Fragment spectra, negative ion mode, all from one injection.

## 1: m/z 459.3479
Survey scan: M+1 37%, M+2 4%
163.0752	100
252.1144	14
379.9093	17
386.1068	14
Tentative composition C29H47O4-. Observed at 11.6 min. Collision energy 60.

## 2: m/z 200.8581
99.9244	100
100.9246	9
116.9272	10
Likely inorganic or metal-containing ion. Observed at 11.6 min. Collision energy 60.

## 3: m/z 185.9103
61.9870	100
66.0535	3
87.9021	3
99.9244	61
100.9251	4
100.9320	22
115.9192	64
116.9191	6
Likely inorganic or metal-containing ion. Observed at 11.6 min. Collision energy 60.

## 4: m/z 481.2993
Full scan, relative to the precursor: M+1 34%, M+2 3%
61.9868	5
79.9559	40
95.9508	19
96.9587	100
Tentative composition C27H45O5S-. Observed at 11.6 min. Collision energy 60.

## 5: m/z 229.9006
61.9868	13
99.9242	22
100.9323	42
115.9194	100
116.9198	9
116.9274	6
Likely inorganic or metal-containing ion. Observed at 11.6 min. Collision energy 60.

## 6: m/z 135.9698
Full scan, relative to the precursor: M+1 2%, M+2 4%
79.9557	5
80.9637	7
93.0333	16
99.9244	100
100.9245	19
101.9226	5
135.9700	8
Likely inorganic or metal-containing ion. Observed at 11.7 min. Collision energy 60.

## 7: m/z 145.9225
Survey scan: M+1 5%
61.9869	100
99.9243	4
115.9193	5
Likely inorganic or metal-containing ion. Observed at 11.8 min. Collision energy 60.

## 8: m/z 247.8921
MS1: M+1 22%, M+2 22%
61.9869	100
Likely inorganic or metal-containing ion. Observed at 11.9 min. Collision energy 60.

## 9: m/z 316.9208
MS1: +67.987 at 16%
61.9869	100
Likely inorganic or metal-containing ion. Observed at 11.9 min. Collision energy 60.

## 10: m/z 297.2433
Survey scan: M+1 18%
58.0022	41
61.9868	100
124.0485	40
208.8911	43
Tentative composition C18H33O3-. Much of the strong signal is not assigned to this ion. Observed at 12.0 min. Collision energy 60.

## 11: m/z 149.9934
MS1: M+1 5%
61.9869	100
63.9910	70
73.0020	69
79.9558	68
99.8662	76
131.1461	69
Likely inorganic or metal-containing ion. A better scan would help confirm this. Observed at 12.0 min. Collision energy 60.

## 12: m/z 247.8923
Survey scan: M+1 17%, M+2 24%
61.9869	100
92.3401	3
Likely inorganic or metal-containing ion. A better scan would help confirm this. Observed at 12.1 min. Collision energy 60.

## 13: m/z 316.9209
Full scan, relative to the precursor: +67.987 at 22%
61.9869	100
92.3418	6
Tentative composition C7H8ClO6P2S-. A better scan would help confirm this. Much of the strong signal is not assigned to this ion. Observed at 12.1 min. Collision energy 60.

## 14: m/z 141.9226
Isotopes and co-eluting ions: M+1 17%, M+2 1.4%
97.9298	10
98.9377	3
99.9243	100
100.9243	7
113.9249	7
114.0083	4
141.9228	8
Likely inorganic or metal-containing ion. Observed at 12.2 min. Collision energy 60.

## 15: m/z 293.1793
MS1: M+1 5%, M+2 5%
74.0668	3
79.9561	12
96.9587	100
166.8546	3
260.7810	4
C14H29O4S-; most likely C14H30O4S as [M-H]-. No structure assigned. Observed at 12.2 min. Collision energy 60.

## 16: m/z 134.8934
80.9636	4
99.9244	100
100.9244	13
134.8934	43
Likely inorganic or metal-containing ion. Observed at 12.3 min. Collision energy 60.

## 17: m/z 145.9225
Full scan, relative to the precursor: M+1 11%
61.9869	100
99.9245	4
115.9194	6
Likely inorganic or metal-containing ion. Observed at 12.3 min. Collision energy 60.

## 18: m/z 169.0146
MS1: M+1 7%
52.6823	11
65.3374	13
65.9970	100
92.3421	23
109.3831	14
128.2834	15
The ion is C7H5O5-. A better scan would help confirm this. Observed at 12.3 min. Collision energy 60.

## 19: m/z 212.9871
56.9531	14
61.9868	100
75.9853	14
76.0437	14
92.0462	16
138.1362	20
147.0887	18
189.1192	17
Likely inorganic or metal-containing ion. A better scan would help confirm this. Observed at 12.3 min. Collision energy 60.

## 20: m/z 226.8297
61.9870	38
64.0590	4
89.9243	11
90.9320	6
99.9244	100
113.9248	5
Likely inorganic or metal-containing ion. Observed at 12.3 min. Collision energy 60.

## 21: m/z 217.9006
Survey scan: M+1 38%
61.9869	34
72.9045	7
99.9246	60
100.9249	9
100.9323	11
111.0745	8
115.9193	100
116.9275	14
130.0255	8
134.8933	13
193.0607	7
Likely inorganic or metal-containing ion. Observed at 12.4 min. Collision energy 60.

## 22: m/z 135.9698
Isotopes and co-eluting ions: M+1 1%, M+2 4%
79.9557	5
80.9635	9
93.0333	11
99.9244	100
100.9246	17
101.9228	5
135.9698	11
Likely inorganic or metal-containing ion. Observed at 12.4 min. Collision energy 60.

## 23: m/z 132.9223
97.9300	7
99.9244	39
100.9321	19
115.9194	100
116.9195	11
Likely inorganic or metal-containing ion. Observed at 12.4 min. Collision energy 60.

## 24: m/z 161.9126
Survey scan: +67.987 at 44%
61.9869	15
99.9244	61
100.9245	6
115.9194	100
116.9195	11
Likely inorganic or metal-containing ion. Observed at 12.5 min. Collision energy 60.

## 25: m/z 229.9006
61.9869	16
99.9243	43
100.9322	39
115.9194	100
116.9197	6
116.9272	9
Likely inorganic or metal-containing ion. Observed at 12.6 min. Collision energy 60.

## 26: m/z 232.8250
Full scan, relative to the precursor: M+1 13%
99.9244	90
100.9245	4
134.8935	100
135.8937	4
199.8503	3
Likely inorganic or metal-containing ion. Observed at 12.6 min. Collision energy 60.

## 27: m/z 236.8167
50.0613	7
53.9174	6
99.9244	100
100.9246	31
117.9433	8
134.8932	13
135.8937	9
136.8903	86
Likely inorganic or metal-containing ion. Observed at 12.6 min. Collision energy 60.

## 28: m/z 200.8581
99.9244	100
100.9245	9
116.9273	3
Likely inorganic or metal-containing ion. Observed at 12.7 min. Collision energy 60.

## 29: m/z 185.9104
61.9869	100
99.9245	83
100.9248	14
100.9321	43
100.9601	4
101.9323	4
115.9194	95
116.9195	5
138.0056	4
Likely inorganic or metal-containing ion. Observed at 12.7 min. Collision energy 60.

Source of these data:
Organism: Rattus norvegicus
Acquired on: Thermo Q Exactive Orbitrap
Material: feces
Treatment: normal saline (CCl4 model control)
Health: CCl4-induced liver fibrosis
Time: 2 weeks
This injection: chromatography: Reversed phase; ACQUITY UPLC HSS T3 (100 x 2.1mm, 1.8um); sample source: normal saline
Dataset: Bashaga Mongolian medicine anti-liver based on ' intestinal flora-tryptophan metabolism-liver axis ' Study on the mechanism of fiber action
